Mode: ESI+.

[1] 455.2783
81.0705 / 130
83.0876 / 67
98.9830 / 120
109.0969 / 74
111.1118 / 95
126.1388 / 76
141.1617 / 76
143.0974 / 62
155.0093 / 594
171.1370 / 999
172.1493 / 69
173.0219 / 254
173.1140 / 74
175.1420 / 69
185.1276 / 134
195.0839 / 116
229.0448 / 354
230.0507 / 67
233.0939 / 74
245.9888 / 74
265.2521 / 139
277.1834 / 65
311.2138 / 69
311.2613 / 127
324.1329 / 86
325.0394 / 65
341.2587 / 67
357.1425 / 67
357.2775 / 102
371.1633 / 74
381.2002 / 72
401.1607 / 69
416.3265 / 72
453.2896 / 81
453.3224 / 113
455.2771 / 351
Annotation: Ion C28H39O5+, likely [M+H]+ of C28H38O5; structure open. This scan alone may not settle the call. Elutes at 5.4 min.
Peak formulas, by exact mass: m/z 81.0705 C6H9+; m/z 171.1370 C10H19O2+; m/z 265.2521 C18H33O+; m/z 357.2775 C24H37O2+ (loss of C4H2O3); m/z 455.2771 C28H39O5+ precursor
Possible structures for C28H38O5 [M+H]+ (probability): withanolide B, CC1=C(C)C(=O)OC(C(C)C2CCC3C4C5OC5C5(O)CC=CC(=O)C5(C)C4CCC23C)C1 (14%); CC1=C(C)C(=O)OC(C(C)C2CCC3C4CC5OC56C(O)C=CC(=O)C6(C)C4CCC23C)C1 (8%); CC1=C(C)C(=O)OC(C(C)C2CC(O)C3(O)C4CC=C5CC=CC(=O)C5(C)C4CCC23C)C1 (4%); none of these (74%)

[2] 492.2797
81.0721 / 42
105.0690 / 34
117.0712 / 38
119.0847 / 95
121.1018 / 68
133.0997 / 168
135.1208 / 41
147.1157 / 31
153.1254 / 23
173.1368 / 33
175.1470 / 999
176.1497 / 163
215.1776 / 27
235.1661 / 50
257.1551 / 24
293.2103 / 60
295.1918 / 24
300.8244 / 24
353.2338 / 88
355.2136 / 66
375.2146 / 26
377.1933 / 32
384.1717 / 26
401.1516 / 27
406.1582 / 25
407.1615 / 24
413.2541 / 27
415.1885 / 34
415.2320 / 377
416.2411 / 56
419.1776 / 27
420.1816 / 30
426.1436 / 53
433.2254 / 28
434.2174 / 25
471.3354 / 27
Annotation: Ion C23H42NO10+, likely [M+NH4]+ of C23H38O10; structure open. Class: Carboxylic acids and derivatives. Elutes at 5.4 min.
Peak formulas, by exact mass: m/z 119.0847 C9H11+; m/z 121.1018 C9H13+; m/z 175.1470 C13H19+; m/z 293.2103 C18H29O3+; m/z 415.2320 C21H35O8+ (loss of C2H7NO2)
Possible structures for C23H38O10 [M+NH4]+ (probability): (4,6,7,9-tetraacetyloxy-5-propyldecan-2-yl) acetate, CCCC(C(CC(C)OC(C)=O)OC(C)=O)C(OC(C)=O)C(CC(C)OC(C)=O)OC(C)=O (9%); CCCC(CC(CC(CC(CC(C)OC(C)=O)OC(C)=O)OC(C)=O)OC(C)=O)OC(C)=O (in silico) (5%); none of these (86%)

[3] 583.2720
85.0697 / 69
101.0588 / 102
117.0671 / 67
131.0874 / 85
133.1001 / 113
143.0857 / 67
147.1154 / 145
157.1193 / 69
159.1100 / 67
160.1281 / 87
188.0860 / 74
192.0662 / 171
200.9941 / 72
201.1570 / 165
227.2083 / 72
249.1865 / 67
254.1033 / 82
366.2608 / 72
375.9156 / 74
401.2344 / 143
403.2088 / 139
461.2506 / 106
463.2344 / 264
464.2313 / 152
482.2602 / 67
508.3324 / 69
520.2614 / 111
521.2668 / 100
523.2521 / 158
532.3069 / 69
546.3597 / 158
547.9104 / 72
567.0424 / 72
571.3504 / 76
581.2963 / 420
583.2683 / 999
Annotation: Best ion formula, uncertain: C27H44NaO12+. This scan alone may not settle the call. Elutes at 5.5 min.

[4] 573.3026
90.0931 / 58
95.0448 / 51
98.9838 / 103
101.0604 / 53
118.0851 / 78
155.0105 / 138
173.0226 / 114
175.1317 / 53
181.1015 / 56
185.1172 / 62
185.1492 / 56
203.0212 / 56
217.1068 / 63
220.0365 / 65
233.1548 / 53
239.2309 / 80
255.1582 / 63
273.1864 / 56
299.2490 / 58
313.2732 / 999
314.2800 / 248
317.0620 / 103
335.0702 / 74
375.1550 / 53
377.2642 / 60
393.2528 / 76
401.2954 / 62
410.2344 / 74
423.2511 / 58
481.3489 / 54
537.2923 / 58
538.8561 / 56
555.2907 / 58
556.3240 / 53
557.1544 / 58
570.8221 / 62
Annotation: Likely the lipid LPI 16:0 (C25H49O12P, [M+H]+). Elutes at 5.3 min.
Peak formulas, by exact mass: m/z 98.9838 H4O4P+; m/z 101.0604 C5H9O2+; m/z 155.0105 C3H8O5P+; m/z 175.1317 C9H19O3+; m/z 181.1015 C14H13+; m/z 185.1172 C10H17O3+; m/z 217.1068 C10H17O5+; m/z 255.1582 C14H23O4+; m/z 313.2732 C19H37O3+; m/z 317.0620 C9H18O10P+; m/z 393.2528 C23H38O3P+; m/z 423.2511 C20H40O7P+; m/z 555.2907 C25H48O11P+ (loss of H2O)

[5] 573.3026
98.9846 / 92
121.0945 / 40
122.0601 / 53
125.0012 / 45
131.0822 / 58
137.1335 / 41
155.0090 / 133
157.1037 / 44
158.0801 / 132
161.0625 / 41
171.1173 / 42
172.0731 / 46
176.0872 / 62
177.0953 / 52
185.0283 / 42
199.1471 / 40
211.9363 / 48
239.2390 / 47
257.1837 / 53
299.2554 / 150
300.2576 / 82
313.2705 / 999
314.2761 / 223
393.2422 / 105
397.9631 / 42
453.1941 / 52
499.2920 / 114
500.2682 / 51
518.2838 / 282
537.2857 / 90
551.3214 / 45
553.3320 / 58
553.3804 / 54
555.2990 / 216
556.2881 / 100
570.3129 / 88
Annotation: Best ion formula, uncertain: C32H45O9+. This scan alone may not settle the call. Much of the strong signal is not assigned to this ion. Elutes at 5.5 min.

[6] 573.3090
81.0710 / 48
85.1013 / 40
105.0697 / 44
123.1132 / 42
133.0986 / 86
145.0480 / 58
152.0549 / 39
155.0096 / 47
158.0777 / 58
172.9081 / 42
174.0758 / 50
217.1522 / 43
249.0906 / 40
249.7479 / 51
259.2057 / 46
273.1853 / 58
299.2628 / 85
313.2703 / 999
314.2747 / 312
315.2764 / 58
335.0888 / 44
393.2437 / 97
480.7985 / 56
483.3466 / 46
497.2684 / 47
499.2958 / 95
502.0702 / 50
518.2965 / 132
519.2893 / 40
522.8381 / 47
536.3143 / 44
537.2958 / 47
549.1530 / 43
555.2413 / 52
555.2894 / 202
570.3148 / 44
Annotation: Best ion formula, uncertain: C32H45O9+. This scan alone may not settle the call. Much of the strong signal is not assigned to this ion. Elutes at 5.5 min.

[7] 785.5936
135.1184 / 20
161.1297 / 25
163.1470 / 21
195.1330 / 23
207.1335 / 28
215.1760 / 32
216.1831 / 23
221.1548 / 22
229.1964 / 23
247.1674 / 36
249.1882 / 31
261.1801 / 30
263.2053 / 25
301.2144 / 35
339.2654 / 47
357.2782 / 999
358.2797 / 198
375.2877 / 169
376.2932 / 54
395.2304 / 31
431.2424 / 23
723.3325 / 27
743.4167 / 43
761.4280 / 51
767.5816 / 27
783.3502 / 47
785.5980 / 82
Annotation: Composition C48H81O8+; not identified further. This scan alone may not settle the call. Elutes at 5.3 min.
Peak formulas, by exact mass: m/z 339.2654 C24H35O+; m/z 357.2782 C24H37O2+; m/z 375.2877 C24H39O3+; m/z 785.5980 C48H81O8+ precursor

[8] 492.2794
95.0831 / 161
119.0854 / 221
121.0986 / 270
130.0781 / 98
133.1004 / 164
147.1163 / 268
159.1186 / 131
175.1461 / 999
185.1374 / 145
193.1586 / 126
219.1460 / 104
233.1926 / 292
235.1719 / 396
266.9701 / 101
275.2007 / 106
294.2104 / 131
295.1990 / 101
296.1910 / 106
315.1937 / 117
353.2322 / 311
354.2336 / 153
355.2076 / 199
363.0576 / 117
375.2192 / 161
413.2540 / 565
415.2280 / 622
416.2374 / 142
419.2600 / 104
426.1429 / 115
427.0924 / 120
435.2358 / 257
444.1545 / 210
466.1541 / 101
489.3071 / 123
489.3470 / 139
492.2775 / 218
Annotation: Best ion formula, uncertain: C30H36F2N3O+. This scan alone may not settle the call. Elutes at 5.3 min.

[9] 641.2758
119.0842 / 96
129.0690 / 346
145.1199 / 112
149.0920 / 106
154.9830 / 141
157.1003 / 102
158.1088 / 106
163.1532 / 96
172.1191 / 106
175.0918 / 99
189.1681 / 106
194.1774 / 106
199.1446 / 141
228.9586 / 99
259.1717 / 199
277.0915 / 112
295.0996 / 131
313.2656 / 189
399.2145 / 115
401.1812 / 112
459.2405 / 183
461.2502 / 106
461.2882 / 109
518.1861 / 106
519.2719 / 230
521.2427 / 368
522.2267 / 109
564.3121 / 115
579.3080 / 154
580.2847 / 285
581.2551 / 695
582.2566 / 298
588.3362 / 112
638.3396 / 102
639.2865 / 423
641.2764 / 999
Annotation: Best ion formula, uncertain: C29H46NaO14+. This scan alone may not settle the call. Elutes at 5.3 min.

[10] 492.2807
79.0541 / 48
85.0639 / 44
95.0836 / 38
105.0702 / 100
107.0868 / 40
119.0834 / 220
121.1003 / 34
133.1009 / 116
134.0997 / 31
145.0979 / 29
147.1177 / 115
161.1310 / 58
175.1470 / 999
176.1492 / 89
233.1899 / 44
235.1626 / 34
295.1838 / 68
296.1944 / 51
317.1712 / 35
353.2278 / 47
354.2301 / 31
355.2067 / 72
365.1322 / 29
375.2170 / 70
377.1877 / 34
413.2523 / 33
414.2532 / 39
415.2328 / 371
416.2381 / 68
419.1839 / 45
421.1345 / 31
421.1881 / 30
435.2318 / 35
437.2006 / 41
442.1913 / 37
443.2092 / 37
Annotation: Ion C23H42NO10+, likely [M+NH4]+ of C23H38O10; structure open. Class: Carboxylic acids and derivatives. Elutes at 5.4 min.
Peak formulas, by exact mass: m/z 79.0541 C6H7+; m/z 85.0639 C5H9O+; m/z 105.0702 C8H9+; m/z 133.1009 C10H13+; m/z 175.1470 C13H19+; m/z 233.1899 C16H25O+; m/z 375.2170 C22H31O5+; m/z 415.2328 C21H35O8+ (loss of C2H7NO2)
Possible structures for C23H38O10 [M+NH4]+ (probability): (4,6,7,9-tetraacetyloxy-5-propyldecan-2-yl) acetate, CCCC(C(CC(C)OC(C)=O)OC(C)=O)C(OC(C)=O)C(CC(C)OC(C)=O)OC(C)=O (9%); CCCC(CC(CC(CC(CC(C)OC(C)=O)OC(C)=O)OC(C)=O)OC(C)=O)OC(C)=O (in silico) (5%); none of these (86%)

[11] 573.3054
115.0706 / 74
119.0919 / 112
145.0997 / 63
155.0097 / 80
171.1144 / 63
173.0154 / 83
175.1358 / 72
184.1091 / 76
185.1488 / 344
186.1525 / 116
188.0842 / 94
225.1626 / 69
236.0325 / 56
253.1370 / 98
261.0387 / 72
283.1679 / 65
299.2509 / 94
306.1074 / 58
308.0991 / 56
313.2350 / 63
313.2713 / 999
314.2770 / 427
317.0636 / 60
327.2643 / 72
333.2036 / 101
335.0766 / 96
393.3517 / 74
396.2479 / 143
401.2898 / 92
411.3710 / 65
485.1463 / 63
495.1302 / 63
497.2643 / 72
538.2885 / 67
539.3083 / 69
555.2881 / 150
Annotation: Best ion formula, uncertain: C32H45O9+. This scan alone may not settle the call. Elutes at 5.3 min.
Peak formulas, by exact mass: m/z 225.1626 C17H21+; m/z 261.0387 C13H9O6+; m/z 283.1679 C19H23O2+; m/z 313.2350 C18H33O4+; m/z 313.2713 C19H37O3+; m/z 317.0636 C16H13O7+; m/z 333.2036 C20H29O4+; m/z 335.0766 C16H15O8+; m/z 396.2479 C22H36O6+•

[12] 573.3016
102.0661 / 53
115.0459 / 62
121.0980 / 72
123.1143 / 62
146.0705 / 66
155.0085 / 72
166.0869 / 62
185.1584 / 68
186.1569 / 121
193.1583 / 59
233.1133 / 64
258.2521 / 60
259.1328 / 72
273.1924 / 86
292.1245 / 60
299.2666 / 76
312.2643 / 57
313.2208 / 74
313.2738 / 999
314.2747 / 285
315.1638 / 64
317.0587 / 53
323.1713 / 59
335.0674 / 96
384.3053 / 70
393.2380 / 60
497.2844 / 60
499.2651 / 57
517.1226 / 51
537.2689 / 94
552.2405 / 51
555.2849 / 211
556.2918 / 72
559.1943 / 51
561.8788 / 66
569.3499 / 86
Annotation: A weak lead: LPI 16:0, C25H49O12P, [M+H]+. Elutes at 5.3 min.
Peak formulas, by exact mass: m/z 193.1583 C13H21O+; m/z 259.1328 C16H19O3+; m/z 313.2738 C19H37O3+; m/z 315.1638 C12H27O9+; m/z 323.1713 C14H27O8+; m/z 393.2380 C19H38O6P+; m/z 497.2844 C23H46O9P+ (loss of C2H4O3); m/z 499.2651 C22H44O10P+ (loss of C3H6O2)

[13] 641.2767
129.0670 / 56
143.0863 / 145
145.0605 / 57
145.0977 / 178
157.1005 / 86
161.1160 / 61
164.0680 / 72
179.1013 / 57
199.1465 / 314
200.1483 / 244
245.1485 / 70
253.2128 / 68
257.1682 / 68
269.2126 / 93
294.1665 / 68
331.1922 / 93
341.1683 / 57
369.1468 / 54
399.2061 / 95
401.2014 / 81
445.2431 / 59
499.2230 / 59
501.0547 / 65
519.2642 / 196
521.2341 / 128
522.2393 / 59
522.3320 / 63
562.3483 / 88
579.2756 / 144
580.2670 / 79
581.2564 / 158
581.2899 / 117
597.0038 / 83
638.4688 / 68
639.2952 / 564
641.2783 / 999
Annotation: Best ion formula, uncertain: C29H46NaO14+. This scan alone may not settle the call. Elutes at 5.3 min.

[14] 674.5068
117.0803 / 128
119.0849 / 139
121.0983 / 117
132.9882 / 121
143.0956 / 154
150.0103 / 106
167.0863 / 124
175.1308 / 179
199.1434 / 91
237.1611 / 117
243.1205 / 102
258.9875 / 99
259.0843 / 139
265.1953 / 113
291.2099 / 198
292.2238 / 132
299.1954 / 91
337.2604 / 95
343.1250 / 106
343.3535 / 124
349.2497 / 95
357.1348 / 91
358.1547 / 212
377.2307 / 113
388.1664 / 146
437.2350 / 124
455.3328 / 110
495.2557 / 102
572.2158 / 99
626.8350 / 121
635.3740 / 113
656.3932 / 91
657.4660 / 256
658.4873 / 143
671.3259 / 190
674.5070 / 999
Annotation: Best ion formula, uncertain: C33H72NO12+. This scan alone may not settle the call. Elutes at 5.3 min.

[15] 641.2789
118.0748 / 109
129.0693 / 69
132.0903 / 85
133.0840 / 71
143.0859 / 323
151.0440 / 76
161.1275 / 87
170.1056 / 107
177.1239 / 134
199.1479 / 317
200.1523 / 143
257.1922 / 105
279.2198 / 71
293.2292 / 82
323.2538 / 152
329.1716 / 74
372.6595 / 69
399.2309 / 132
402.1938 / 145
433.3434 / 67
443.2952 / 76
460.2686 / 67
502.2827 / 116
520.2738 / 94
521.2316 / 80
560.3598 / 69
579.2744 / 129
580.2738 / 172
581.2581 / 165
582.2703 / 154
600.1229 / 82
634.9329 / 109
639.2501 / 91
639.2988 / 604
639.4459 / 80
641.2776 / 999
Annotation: Best ion formula, uncertain: C29H46NaO14+. This scan alone may not settle the call. Elutes at 5.3 min.

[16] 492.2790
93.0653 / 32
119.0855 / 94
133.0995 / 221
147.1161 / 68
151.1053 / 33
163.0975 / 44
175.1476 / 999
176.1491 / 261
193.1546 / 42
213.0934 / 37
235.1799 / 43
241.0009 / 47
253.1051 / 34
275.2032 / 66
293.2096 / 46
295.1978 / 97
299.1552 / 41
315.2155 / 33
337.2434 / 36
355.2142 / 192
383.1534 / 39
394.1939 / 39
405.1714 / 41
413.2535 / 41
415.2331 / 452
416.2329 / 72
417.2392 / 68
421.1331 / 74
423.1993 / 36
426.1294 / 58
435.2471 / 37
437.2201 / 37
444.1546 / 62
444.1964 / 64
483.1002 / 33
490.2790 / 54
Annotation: Ion C23H42NO10+, likely [M+NH4]+ of C23H38O10; structure open. This scan alone may not settle the call. Elutes at 5.4 min.
Peak formulas, by exact mass: m/z 119.0855 C9H11+; m/z 147.1161 C11H15+; m/z 175.1476 C13H19+; m/z 293.2096 C18H29O3+; m/z 355.2142 C22H29NO3+•; m/z 413.2535 C22H37O7+ (loss of CH5NO3); m/z 415.2331 C21H35O8+ (loss of C2H7NO2)

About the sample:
Organism or sample type: Homo sapiens
Mass spectrometer: maXis impact HD
Preparation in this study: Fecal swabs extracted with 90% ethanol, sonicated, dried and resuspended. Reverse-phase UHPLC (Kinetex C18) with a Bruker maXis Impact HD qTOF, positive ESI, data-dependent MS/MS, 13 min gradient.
Extract: 90% ethanol-water
Method: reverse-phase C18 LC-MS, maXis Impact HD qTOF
Material: stool (fecal swab)
Title: American Gut Phase 1 - Metabolomics
Repository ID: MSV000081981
